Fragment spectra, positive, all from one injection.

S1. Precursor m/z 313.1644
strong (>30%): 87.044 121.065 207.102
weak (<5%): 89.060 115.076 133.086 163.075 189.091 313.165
Likely formula C16H24O6 ([M+H]+, ion C16H25O6+). Eluted at 8.8 min.
Peak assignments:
- 87.044 C4H7O2+
- 121.065 C8H9O+
- 207.102 C12H15O3+
- 313.165 precursor
Ranked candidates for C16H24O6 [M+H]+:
- 0.16 COc1ccc(CCC(=O)OCCOCCOCCO)cc1 (in silico)
- 0.84 something else

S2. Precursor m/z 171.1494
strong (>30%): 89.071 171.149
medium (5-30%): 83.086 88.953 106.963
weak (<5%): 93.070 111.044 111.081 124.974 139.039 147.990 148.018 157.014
Likely formula C9H18N2O ([M+H]+, ion C9H19N2O+). Eluted at 8.9 min.
Peak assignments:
- 83.086 C6H11+ (loss of C3H8N2O)
- 89.071 C3H9N2O+ (loss of C6H10)
- 171.149 precursor

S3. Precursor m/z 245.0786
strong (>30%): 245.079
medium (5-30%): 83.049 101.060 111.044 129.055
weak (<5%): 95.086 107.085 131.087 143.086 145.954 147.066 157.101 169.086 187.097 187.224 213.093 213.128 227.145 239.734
Tentative composition C12H14NaO4+. Eluted at 8.9 min.
Peak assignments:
- 83.049 C5H7O+
- 95.086 C7H11+
- 101.060 C5H9O2+
- 107.085 C8H11+
- 111.044 C6H7O2+
- 129.055 C6H9O3+
- 131.087 C10H11+
- 143.086 C11H11+
- 147.066 C6H11O4+ (loss of C6H3Na)
- 169.086 C9H13O3+ (loss of C3HNaO)
- 245.079 precursor
Ranked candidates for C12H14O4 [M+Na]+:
- 0.14 2-Valeryloxybenzoic acid, CCCCC(=O)Oc1ccccc1C(=O)O
- 0.86 something else

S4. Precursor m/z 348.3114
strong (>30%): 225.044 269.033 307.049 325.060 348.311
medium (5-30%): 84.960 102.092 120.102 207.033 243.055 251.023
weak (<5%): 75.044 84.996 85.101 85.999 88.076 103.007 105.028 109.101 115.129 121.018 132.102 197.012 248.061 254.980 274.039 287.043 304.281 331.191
Tentative composition C19H42NO4+. A better scan would help confirm this. Some main peaks are unassigned, so the spectrum may be mixed. Eluted at 8.9 min.

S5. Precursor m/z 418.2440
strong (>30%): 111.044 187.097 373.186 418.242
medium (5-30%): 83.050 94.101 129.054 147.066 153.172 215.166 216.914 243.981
Likely formula C20H32O8 ([M+NH4]+, ion C20H36NO8+). A better scan would help confirm this. Eluted at 9.0 min.
Peak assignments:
- 83.050 C5H7O+
- 111.044 C6H7O2+
- 129.054 C6H9O3+
- 147.066 C6H11O4+
- 187.097 C9H15O4+
- 373.186 C18H29O8+ (loss of C2H7N)
- 418.242 precursor

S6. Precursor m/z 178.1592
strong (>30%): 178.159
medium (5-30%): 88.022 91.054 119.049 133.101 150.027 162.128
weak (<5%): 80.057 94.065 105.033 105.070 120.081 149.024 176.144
The ion is C12H20N+. A better scan would help confirm this. Eluted at 9.0 min.

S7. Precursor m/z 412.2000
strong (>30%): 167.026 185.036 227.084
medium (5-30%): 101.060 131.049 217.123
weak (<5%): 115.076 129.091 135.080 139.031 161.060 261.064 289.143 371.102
Tentative composition C20H31ClN3O4+. Eluted at 9.0 min.
Peak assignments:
- 101.060 C5H9O2+
- 131.049 C9H7O+
- 167.026 C9H8ClO+
- 185.036 C9H10ClO2+
- 217.123 C14H17O2+
- 227.084 C12H16ClO2+

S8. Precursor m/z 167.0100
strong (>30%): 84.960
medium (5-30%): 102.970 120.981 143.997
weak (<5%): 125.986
Probably not a sample metabolite as such: calcium adduct ion, CaC3H8N2O2Na+. Eluted at 9.0 min.

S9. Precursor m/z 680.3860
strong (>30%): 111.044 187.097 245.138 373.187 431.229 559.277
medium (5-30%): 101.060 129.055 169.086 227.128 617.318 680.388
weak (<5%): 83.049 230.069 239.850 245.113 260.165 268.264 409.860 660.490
Small ions: 129.055 C6H9O3+, 111.044 C6H7O2+, 101.060 C5H9O2+. Eluted at 9.1 min.

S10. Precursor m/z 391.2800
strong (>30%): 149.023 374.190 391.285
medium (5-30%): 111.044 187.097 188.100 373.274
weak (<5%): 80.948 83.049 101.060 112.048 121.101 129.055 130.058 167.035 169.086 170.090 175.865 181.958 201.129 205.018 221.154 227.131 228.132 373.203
Small ions: 129.055 C6H9O3+, 111.044 C6H7O2+, 101.060 C5H9O2+, 83.049 C5H7O+. Eluted at 9.1 min.

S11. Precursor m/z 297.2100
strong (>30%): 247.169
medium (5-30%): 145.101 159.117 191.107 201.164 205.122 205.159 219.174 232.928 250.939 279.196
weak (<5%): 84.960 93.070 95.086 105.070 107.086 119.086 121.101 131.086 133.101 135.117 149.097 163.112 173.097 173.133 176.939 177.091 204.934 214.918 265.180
Not annotated. Eluted at 9.2 min.

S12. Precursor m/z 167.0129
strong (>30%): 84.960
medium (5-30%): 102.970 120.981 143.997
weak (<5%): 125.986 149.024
Likely inorganic or metal-containing ion. Eluted at 9.2 min.

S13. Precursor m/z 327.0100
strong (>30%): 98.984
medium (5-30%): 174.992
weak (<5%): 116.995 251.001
Tentative composition C9H19Cl3O4P+. Eluted at 9.3 min.
Ranked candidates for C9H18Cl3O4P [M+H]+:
- 0.39 Tris(2-chloropropyl) phosphate, CC(Cl)COP(=O)(OCC(C)Cl)OCC(C)Cl
- 0.17 Tris(1-chloro-2-propyl)phosphate, CC(CCl)OP(=O)(OC(C)CCl)OC(C)CCl
- 0.06 bis(1-chloropropan-2-yl) 2-chloropropyl phosphate, CC(Cl)COP(=O)(OC(C)CCl)OC(C)CCl
- 0.04 1-chloropropan-2-yl bis(2-chloropropyl) phosphate, CC(Cl)COP(=O)(OCC(C)Cl)OC(C)CCl
- 0.04 Tris(3-chloropropyl) phosphate, O=P(OCCCCl)(OCCCCl)OCCCCl
- 0.30 something else

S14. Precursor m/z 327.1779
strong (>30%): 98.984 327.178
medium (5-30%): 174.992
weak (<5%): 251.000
Tentatively 6-oxo-6-[2-(2-pentoxyethoxy)ethoxy]hexanoic acid, CCCCCOCCOCCOC(=O)CCCCC(=O)O or a related isomer (C15H28O6, [M+Na]+). Another ion of the same compound would help confirm this. Eluted at 9.3 min.

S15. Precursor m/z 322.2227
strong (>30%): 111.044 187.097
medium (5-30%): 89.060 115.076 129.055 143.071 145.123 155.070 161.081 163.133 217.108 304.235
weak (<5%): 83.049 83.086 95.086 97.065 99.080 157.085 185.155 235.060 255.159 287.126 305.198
The ion is C15H32NO6+. Eluted at 9.4 min.
Peak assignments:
- 89.060 C4H9O2+
- 111.044 C6H7O2+
- 115.076 C6H11O2+
- 129.055 C6H9O3+
- 143.071 C7H11O3+
- 145.123 C8H17O2+
- 155.070 C8H11O3+
- 161.081 C7H13O4+
- 163.133 C8H19O3+
- 255.159 C14H23O4+ (loss of CH9NO2)

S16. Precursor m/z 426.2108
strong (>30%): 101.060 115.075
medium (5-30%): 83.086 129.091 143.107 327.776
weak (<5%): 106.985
Small ions: 143.107 C8H15O2+, 129.091 C7H13O2+, 115.075 C6H11O2+, 101.060 C5H9O2+, 83.086 C6H11+. Formula candidates: C25H32NO3S+ 0.39; C19H33NNaO8+ 0.27. Eluted at 9.4 min.

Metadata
Source given for the study: environmental samples
Acquired on: Q Exactive
Study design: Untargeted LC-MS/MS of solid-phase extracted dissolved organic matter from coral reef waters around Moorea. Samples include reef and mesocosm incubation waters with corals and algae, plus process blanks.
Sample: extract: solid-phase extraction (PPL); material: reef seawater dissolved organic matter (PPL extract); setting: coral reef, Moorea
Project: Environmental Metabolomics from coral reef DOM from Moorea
